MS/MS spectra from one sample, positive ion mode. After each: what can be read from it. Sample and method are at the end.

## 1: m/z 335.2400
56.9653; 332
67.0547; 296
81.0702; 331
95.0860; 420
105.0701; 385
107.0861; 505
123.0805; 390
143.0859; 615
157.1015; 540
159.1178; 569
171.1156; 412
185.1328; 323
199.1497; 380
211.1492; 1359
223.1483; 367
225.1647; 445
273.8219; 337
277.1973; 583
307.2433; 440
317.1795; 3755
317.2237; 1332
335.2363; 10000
By mass alone: 123.0805 C8H11O+, 107.0861 C8H11+, 105.0701 C8H9+, 95.0860 C7H11+, 81.0702 C6H9+, 67.0547 C5H7+. Observed at 289 s.

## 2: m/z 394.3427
72.0811; 219
95.0860; 325
100.0758; 10000 = C5H10NO+
278.2461; 1403
335.1901; 241
376.3348; 239
394.3435; 8452 = precursor
C23H44N3O2+; most likely C23H43N3O2 as [M+H]+. No structure assigned. This scan alone may not settle the call. Confidence 0.91. Observed at 290 s.
Chance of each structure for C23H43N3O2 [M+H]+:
  0.13 CCCCCC=CCC=CCCCC(=O)NCCCCNCCCNC(C)=O (in silico)
  0.87 other

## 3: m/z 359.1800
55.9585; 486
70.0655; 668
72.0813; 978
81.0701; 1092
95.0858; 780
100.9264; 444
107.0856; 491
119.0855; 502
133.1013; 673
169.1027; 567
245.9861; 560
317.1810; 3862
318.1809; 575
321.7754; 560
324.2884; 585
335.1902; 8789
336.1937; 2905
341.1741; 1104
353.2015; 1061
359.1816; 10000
By mass alone: 133.1013 C10H13+, 119.0855 C9H11+, 107.0856 C8H11+, 95.0858 C7H11+, 81.0701 C6H9+, 72.0813 C4H10N+, 70.0655 C4H8N+. Observed at 291 s.

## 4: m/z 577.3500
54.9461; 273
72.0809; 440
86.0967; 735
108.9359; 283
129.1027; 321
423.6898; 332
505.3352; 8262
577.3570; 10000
By mass alone: 86.0967 C5H12N+, 72.0809 C4H10N+. Observed at 293 s.

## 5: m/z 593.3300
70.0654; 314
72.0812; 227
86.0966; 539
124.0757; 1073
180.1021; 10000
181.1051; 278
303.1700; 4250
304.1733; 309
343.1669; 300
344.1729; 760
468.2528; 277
Tentative composition C27H54KO11+. Another ion of the same compound would help confirm this. Much of the strong signal is not assigned to this ion. Observed at 298 s.

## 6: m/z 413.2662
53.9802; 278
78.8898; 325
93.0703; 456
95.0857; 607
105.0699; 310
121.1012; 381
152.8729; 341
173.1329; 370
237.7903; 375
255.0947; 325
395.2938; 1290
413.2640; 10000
By mass alone: 173.1329 C13H17+, 121.1012 C9H13+, 105.0699 C8H9+, 95.0857 C7H11+, 93.0703 C7H9+. Observed at 301 s.

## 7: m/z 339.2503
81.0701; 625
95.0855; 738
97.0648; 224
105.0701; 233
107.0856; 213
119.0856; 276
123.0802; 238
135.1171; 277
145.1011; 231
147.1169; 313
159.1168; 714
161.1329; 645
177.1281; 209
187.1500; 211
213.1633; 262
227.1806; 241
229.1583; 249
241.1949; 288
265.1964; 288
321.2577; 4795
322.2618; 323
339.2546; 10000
By mass alone: 135.1171 C10H15+, 119.0856 C9H11+, 95.0855 C7H11+, 81.0701 C6H9+. Observed at 304 s.

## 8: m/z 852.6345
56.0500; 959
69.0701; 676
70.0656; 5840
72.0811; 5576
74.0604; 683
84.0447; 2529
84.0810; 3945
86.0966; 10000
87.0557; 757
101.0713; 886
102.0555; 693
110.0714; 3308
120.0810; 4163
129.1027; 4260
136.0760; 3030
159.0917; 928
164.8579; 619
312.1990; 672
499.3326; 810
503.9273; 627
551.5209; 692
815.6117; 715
By mass alone: 159.0917 C10H11N2+, 136.0760 C8H10NO+, 129.1027 C6H13N2O+, 120.0810 C8H10N+, 110.0714 C5H8N3+, 102.0555 C4H8NO2+, 101.0713 C4H9N2O+, 87.0557 C3H7N2O+, 86.0966 C5H12N+, 84.0810 C5H10N+, 84.0447 C4H6NO+, 74.0604 C3H8NO+, 72.0811 C4H10N+, 70.0656 C4H8N+, 69.0701 C5H9+, 56.0500 C3H6N+. Observed at 304 s.

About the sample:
Sample origin: Mus musculus
MS platform: Q Exactive
Extract: methanol-water (1:1)
Method: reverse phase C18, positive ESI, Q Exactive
Material: caecum
Study: ABX 3D Mouse Plates 1-16
Tags: 3DMouse
